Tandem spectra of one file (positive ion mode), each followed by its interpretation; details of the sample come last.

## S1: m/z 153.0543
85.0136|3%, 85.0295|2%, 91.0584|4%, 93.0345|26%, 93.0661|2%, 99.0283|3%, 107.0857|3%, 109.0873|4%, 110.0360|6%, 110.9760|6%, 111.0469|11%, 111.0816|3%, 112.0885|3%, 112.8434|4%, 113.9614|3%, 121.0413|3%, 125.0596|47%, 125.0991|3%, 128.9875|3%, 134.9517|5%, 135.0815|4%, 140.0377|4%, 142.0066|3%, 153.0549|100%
Ion C8H9O3+, likely [M+H]+ of C8H8O3; structure open. This scan alone may not settle the call. Confidence 0.81. Retention 127 s.
Peaks:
m/z 153.0549 C8H9O3+ precursor
m/z 125.0596 C7H9O2+ loss of CO
m/z 110.0360 C6H6O2+•
Structure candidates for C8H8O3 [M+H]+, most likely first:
10% 5-methoxy-4-oxocyclohexa-1,5-diene-1-carbaldehyde, COC1=CC(C=O)=CCC1=O
7% Vanillin, COc1cc(C=O)ccc1O
5% 4-methoxy-3-methyl-5-methylidenecyclopent-3-ene-1,2-dione, C=C1C(=O)C(=O)C(C)=C1OC
78% something else

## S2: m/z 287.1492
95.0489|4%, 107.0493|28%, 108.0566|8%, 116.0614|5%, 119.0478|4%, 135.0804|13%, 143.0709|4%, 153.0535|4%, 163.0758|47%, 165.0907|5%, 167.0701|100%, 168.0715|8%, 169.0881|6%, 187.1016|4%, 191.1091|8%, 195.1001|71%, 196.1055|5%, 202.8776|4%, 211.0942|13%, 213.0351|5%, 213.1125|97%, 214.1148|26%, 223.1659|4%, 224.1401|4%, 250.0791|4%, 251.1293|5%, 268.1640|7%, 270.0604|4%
Ion formula probably C14H23O6+. This scan alone may not settle the call. Confidence 0.79. Retention 137 s.
Peaks:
m/z 213.1125 C11H17O4+ loss of C3H6O2
m/z 167.0701 C9H11O3+
m/z 165.0907 C10H13O2+
m/z 143.0709 C7H11O3+
m/z 135.0804 C9H11O+
m/z 107.0493 C7H7O+
m/z 95.0489 C6H7O+

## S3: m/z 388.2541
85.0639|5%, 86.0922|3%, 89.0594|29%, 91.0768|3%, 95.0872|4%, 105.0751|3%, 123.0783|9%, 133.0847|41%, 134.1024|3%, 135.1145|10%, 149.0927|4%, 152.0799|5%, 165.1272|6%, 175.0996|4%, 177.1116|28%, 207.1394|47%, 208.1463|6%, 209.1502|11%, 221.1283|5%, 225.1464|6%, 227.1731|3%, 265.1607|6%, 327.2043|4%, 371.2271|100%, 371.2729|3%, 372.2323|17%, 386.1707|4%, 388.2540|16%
Tentatively Octaethylene glycol, OCCOCCOCCOCCOCCOCCOCCOCCO (C16H34O9, [M+NH4]+). This scan alone may not settle the call. Confidence 0.56. Retention 133 s.
Peaks:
m/z 388.2540 C16H38NO9+ precursor
m/z 371.2271 C16H35O9+ loss of NH3
m/z 177.1116 C8H17O4+
m/z 165.1272 C11H17O+
m/z 89.0594 C4H9O2+
m/z 85.0639 C5H9O+
Structure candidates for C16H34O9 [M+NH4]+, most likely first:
56% Octaethylene glycol, OCCOCCOCCOCCOCCOCCOCCOCCO
44% something else

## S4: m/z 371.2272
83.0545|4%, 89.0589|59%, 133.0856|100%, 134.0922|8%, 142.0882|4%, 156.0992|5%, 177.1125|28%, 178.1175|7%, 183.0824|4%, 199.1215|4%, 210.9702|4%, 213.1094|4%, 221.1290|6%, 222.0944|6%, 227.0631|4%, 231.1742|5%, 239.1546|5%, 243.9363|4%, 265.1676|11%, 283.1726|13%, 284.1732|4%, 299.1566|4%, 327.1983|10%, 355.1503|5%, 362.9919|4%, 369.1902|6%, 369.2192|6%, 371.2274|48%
Composition C16H35O9+; not identified further. This scan alone may not settle the call. Confidence 0.94. Retention 133 s.
Peaks:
m/z 371.2274 C16H35O9+ precursor
m/z 177.1125 C8H17O4+
m/z 133.0856 C6H13O3+
m/z 89.0589 C4H9O2+

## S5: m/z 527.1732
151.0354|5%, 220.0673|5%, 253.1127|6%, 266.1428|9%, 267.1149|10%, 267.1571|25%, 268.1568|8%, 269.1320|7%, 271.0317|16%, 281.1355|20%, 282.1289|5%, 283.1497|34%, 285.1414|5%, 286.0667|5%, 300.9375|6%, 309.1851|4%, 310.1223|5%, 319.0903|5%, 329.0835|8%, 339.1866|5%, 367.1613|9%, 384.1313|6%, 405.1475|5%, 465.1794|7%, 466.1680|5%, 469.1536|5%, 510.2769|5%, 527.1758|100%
Ion formula probably C22H32NaO13+. This scan alone may not settle the call. Retention 134 s.

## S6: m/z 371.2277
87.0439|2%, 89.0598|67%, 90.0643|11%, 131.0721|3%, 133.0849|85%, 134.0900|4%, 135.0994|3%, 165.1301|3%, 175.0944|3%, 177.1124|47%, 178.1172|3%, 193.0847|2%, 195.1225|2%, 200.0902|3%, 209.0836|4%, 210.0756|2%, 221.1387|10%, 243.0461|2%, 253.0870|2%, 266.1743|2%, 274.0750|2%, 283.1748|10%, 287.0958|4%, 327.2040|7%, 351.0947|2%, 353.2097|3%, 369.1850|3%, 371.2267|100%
Composition C16H35O9+; not identified further. This scan alone may not settle the call. Confidence 0.95. Retention 135 s.
Peaks:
m/z 371.2267 C16H35O9+ precursor
m/z 283.1748 C12H27O7+ loss of C4H8O2
m/z 221.1387 C10H21O5+
m/z 177.1124 C8H17O4+
m/z 89.0598 C4H9O2+

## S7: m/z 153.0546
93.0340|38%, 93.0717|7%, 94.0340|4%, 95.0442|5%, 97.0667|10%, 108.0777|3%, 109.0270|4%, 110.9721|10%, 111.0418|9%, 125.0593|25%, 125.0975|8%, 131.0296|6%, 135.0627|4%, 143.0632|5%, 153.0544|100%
Ion C8H9O3+, likely [M+H]+ of C8H8O3; structure open. Retention 126 s.

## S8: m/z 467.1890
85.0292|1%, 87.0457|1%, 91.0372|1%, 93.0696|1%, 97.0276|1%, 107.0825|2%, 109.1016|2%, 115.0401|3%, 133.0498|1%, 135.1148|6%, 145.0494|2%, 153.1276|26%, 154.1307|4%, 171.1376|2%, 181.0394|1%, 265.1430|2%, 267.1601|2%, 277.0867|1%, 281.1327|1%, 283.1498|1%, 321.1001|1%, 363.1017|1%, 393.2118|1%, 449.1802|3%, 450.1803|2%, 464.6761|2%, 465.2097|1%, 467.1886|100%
Ion formula probably C21H32NaO10+. This scan alone may not settle the call. Confidence 0.78. Retention 140 s.
Peaks:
m/z 467.1886 C21H32NaO10+ precursor
m/z 265.1430 C15H21O4+
m/z 171.1376 C10H19O2+
m/z 153.1276 C10H17O+
m/z 145.0494 C6H9O4+
m/z 133.0498 C5H9O4+
m/z 109.1016 C8H13+
m/z 93.0696 C7H9+

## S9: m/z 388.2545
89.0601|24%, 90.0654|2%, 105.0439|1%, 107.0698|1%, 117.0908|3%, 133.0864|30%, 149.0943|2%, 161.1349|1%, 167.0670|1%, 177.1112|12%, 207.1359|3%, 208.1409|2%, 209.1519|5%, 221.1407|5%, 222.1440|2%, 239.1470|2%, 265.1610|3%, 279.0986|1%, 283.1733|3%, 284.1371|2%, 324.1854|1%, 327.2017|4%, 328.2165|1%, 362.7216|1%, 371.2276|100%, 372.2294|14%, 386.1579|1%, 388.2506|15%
[M+NH4]+ of C16H34O9, probably Octaethylene glycol, OCCOCCOCCOCCOCCOCCOCCOCCO. Confidence 0.89. Retention 135 s.
Peaks:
m/z 388.2506 C16H38NO9+ precursor
m/z 371.2276 C16H35O9+ loss of NH3
m/z 177.1112 C8H17O4+ (*CCOCCOCCOCCO)
m/z 133.0864 C6H13O3+ (*CCOCCOCCO)
m/z 89.0601 C4H9O2+ (*CCOCCO)
Structure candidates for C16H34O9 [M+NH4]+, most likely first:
89% Octaethylene glycol, OCCOCCOCCOCCOCCOCCOCCOCCO
11% something else

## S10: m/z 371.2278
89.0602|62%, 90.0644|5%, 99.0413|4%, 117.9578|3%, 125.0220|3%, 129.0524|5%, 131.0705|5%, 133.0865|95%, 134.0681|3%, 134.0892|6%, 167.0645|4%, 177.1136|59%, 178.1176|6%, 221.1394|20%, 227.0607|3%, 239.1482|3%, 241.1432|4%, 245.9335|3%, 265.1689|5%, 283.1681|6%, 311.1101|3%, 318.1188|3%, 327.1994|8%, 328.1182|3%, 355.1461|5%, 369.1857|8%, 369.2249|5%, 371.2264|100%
Composition C16H35O9+; not identified further. This scan alone may not settle the call. Confidence 0.95. Retention 134 s.
Peaks:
m/z 371.2264 C16H35O9+ precursor
m/z 241.1432 C13H21O4+
m/z 133.0865 C6H13O3+
m/z 131.0705 C6H11O3+
m/z 89.0602 C4H9O2+

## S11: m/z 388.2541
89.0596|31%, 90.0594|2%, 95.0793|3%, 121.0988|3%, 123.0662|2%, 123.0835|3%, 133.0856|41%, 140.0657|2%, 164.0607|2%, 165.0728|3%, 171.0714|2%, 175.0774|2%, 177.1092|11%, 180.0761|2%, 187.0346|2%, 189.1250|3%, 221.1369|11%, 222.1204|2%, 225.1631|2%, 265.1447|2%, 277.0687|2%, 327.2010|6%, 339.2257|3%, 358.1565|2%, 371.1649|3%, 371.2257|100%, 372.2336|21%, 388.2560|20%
Ion formula probably C16H38NO9+. This scan alone may not settle the call. Retention 136 s.

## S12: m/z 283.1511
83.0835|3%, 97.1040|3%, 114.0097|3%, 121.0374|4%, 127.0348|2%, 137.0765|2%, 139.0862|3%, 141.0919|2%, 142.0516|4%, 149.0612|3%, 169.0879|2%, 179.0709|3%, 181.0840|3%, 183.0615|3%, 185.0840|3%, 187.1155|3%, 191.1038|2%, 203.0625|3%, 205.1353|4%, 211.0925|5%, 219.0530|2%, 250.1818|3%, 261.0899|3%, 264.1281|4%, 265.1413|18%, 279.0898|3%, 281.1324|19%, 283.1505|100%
Ion formula probably C13H24NaO5+. This scan alone may not settle the call. Retention 134 s.

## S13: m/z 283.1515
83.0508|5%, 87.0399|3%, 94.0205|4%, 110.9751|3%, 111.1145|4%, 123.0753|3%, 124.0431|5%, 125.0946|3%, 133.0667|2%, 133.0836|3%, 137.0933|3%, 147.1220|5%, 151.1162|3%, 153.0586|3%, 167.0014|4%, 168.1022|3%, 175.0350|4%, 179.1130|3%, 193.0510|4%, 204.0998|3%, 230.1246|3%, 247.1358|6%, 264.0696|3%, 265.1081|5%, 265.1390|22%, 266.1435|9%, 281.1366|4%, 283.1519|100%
Ion formula probably C13H24NaO5+. This scan alone may not settle the call. Retention 132 s.

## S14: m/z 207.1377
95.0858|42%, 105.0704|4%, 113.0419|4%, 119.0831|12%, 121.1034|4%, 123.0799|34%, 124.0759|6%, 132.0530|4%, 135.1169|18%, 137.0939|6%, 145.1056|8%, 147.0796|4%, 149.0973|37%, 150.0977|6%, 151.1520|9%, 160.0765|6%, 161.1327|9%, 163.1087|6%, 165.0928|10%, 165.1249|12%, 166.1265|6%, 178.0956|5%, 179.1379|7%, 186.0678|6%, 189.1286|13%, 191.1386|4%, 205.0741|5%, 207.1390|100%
Composition C13H19O2+; not identified further. This scan alone may not settle the call. Retention 131 s.

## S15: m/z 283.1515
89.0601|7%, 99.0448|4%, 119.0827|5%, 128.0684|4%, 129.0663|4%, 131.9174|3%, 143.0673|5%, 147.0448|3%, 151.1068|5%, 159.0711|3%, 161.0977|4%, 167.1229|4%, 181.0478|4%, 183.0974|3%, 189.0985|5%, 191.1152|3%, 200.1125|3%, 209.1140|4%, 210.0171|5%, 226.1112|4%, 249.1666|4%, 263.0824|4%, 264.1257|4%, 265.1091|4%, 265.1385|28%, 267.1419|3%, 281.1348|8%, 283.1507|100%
Ion formula probably C13H24NaO5+. This scan alone may not settle the call. Retention 131 s.

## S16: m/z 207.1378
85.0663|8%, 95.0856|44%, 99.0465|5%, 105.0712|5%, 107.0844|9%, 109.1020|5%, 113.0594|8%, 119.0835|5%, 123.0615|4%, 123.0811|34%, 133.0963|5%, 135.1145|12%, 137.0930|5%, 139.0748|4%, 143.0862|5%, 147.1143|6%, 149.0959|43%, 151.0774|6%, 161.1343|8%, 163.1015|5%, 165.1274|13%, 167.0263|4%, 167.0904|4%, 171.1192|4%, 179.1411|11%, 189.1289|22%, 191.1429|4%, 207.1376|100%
Composition C13H19O2+; not identified further. This scan alone may not settle the call. Confidence 0.96. Retention 132 s.
Peaks:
m/z 207.1376 C13H19O2+ precursor
m/z 165.1274 C11H17O+ loss of C2H2O
m/z 149.0959 C10H13O+ loss of C3H6O
m/z 143.0862 C11H11+ loss of C2H8O2
m/z 139.0748 C8H11O2+ loss of C5H8
m/z 123.0811 C8H11O+ loss of C5H8O
m/z 113.0594 C6H9O2+ loss of C7H10
m/z 109.1020 C8H13+ loss of C5H6O2
m/z 95.0856 C7H11+
Structure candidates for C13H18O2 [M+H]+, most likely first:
13% 4-Oxo-b-ionone, CC(=O)C=CC1=C(C)C(=O)CCC1(C)C
11% 3,5,5-trimethyl-4-[(E)-3-oxobut-1-enyl]cyclohex-3-en-1-one, CC(=O)C=CC1=C(C)CC(=O)CC1(C)C
5% CC(C)=CC1=C(C)C(=O)C(=O)CC1(C)C
71% something else

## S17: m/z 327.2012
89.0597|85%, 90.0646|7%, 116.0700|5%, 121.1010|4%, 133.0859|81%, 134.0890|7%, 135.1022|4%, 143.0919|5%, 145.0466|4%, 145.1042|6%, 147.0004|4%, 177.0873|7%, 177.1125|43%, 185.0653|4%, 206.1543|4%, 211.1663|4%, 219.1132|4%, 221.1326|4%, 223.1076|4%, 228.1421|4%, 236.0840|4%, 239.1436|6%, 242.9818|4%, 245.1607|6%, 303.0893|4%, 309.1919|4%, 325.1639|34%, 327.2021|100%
Tentatively heptaethylene glycol, OCCOCCOCCOCCOCCOCCOCCO (C14H30O8, [M+H]+). This scan alone may not settle the call. Confidence 0.54. Retention 125 s.
Peaks:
m/z 327.2021 C14H31O8+ precursor
m/z 309.1919 C14H29O7+ loss of H2O
m/z 185.0653 C5H13O7+
m/z 177.1125 C8H17O4+
m/z 135.1022 C6H15O3+
m/z 133.0859 C6H13O3+
m/z 121.1010 C9H13+
m/z 89.0597 C4H9O2+
Structure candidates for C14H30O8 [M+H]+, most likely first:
54% heptaethylene glycol, OCCOCCOCCOCCOCCOCCOCCO
46% something else

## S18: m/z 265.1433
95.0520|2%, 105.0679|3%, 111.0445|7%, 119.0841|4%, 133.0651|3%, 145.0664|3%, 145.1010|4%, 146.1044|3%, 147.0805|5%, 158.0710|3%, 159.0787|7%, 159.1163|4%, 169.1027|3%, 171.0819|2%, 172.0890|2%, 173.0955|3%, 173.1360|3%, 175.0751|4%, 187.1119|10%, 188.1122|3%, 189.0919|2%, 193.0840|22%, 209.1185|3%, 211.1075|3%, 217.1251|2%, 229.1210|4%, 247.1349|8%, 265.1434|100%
Composition C15H21O4+; not identified further. This scan alone may not settle the call. Retention 140 s.

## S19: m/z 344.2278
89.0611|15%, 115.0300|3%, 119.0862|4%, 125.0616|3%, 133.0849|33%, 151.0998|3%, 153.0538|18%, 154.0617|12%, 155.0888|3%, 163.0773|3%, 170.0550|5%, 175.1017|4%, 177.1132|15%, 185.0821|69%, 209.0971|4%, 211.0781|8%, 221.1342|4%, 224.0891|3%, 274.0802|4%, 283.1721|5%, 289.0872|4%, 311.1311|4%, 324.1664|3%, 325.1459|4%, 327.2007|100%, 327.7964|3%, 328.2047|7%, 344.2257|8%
Tentatively heptaethylene glycol, OCCOCCOCCOCCOCCOCCOCCO (C14H30O8, [M+NH4]+). This scan alone may not settle the call. Confidence 0.54. Retention 122 s.
Peaks:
m/z 344.2257 C14H34NO8+ precursor
m/z 327.2007 C14H31O8+ loss of NH3
m/z 154.0617 C8H10O3+•
m/z 153.0538 C8H9O3+
m/z 133.0849 C6H13O3+
Structure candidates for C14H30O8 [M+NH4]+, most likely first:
54% heptaethylene glycol, OCCOCCOCCOCCOCCOCCOCCO
46% something else
